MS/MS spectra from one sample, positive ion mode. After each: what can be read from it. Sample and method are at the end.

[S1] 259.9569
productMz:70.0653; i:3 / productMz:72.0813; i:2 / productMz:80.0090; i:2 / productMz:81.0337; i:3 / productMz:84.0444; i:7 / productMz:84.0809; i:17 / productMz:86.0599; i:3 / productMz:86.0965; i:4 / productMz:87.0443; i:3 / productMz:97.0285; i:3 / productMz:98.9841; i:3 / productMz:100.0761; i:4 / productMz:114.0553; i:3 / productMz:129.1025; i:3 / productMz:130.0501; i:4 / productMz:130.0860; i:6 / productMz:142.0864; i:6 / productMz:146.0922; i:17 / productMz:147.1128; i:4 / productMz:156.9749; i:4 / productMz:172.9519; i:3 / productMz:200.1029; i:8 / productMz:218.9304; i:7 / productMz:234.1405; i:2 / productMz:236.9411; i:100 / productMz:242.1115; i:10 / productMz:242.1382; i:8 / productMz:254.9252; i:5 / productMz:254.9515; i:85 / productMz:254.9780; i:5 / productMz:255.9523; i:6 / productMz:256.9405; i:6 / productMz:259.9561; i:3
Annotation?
No confident match or formula. Observed at 0.3 min.

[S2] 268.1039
productMz:55.0547; i:2 / productMz:101.0597; i:4 / productMz:136.0618; i:100; label:C5H6N5+ protonated adenine / productMz:137.0459; i:2 / productMz:137.0652; i:2 / productMz:150.0550; i:48; label:C8H8NO2+ (C2H6N4O2 lost) / productMz:151.0585; i:8 / productMz:152.0569; i:2 / productMz:168.0653; i:2 / productMz:172.9526; i:3 / productMz:268.1019; i:12; label:precursor
Annotation?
Likely Adenosine, Nc1ncnc2c1ncn2C1OC(CO)C(O)C1O (C10H13N5O4, [M+H]+). Likely class: Purine nucleosides. (p = 0.76). Observed at 0.4 min.
Chance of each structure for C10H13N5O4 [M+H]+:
Adenosine, Nc1ncnc2c1ncn2C1OC(CO)C(O)C1O 0.76
other 0.24

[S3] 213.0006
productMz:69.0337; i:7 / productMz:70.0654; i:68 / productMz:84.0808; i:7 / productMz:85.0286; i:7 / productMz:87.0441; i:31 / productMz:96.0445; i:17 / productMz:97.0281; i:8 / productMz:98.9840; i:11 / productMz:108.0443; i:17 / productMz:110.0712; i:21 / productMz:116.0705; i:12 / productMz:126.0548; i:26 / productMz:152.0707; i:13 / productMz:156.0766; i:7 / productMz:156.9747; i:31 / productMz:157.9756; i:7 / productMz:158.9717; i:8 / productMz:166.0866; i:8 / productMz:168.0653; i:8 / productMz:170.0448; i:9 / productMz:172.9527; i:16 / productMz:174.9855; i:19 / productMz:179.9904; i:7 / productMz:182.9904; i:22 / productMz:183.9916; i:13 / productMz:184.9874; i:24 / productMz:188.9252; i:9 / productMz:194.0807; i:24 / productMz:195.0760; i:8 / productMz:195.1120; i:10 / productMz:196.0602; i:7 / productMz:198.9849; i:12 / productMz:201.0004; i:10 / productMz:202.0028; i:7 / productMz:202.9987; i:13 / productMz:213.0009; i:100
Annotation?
Precursor loses CH2O to 182.9904. By mass alone: 85.0286 C4H5O2+. Observed at 0.3 min.

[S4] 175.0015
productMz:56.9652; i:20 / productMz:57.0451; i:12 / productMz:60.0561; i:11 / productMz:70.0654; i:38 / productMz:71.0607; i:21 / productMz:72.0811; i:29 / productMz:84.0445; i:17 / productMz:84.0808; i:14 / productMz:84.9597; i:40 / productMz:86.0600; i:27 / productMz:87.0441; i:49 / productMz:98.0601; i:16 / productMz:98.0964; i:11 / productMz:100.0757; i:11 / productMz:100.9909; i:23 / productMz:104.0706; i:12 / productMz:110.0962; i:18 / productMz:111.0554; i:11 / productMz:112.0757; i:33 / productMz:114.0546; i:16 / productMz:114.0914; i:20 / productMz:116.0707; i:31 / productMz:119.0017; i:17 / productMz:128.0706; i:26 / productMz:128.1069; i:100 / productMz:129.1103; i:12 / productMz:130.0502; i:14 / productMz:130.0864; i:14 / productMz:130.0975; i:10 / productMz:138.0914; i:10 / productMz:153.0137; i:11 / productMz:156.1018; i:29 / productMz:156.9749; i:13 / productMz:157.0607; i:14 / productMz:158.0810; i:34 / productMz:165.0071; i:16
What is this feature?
Unknown. Observed at 0.3 min.

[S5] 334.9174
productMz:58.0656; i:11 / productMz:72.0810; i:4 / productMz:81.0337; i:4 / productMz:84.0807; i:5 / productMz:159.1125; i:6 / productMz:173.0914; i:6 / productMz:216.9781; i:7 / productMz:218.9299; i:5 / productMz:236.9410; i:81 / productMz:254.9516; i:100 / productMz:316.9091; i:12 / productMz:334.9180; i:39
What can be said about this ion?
Reads as inorganic or metal-containing ion. (p = 0.80). Observed at 0.3 min.

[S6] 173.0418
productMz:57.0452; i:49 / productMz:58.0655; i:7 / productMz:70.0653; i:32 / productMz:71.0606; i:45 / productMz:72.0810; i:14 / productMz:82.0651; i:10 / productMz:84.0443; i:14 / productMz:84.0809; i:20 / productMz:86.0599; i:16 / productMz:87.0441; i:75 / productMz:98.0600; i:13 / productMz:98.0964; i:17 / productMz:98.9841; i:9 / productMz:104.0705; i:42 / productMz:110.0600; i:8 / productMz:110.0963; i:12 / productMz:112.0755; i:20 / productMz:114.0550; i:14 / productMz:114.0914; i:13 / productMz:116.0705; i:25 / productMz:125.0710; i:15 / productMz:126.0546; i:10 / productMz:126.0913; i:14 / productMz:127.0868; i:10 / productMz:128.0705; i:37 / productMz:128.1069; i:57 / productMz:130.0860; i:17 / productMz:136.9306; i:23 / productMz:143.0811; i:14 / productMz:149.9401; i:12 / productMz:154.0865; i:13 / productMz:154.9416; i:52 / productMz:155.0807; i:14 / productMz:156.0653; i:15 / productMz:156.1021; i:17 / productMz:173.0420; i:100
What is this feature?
By mass alone: 87.0441 C4H7O2+. Observed at 0.4 min.

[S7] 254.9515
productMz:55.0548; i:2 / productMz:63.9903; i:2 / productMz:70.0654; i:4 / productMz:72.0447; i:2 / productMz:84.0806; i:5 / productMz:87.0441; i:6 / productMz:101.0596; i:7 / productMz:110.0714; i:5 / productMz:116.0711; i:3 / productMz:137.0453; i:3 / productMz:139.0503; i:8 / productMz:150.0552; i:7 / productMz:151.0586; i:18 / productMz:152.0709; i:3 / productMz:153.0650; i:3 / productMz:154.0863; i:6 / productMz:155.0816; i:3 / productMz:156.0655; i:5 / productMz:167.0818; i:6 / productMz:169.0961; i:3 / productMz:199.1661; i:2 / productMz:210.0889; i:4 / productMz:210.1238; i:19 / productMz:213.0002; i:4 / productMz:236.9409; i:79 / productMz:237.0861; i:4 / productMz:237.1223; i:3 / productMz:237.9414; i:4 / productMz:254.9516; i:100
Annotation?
Reads as inorganic or metal-containing ion. This scan alone may not settle the call. (p = 0.78). Observed at 0.3 min.

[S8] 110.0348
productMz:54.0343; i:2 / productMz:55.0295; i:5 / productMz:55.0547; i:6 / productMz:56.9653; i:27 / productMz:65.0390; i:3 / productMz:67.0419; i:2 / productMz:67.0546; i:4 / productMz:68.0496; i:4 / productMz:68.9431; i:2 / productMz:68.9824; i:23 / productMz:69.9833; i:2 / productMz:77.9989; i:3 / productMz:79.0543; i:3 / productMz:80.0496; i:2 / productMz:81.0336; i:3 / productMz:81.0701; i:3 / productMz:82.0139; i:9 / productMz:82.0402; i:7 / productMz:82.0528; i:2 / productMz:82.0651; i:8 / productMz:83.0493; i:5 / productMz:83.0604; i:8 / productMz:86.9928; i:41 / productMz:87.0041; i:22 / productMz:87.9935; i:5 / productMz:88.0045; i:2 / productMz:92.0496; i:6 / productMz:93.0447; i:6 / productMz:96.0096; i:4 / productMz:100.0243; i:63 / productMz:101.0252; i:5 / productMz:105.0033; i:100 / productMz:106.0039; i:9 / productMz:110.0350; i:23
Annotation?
Ion formula C4H4N3O+; adduct and structure open. May be an in-source fragment. Some main peaks are unassigned, so the spectrum may be mixed. Observed at 0.4 min.

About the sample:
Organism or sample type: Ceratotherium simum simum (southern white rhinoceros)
Acquired on: Q Exactive
This injection: sex: female; extract: methanol-water (1:1); setting: zoo; latitude and longitude as deposited: 32.88 N, 117.23 W; material: feces; method: C18 reverse phase, positive ESI, Q Exactive; health: healthy
Data set: SD Zoo - Rhino fecal samples 2019
Keywords: Rhino, fecal
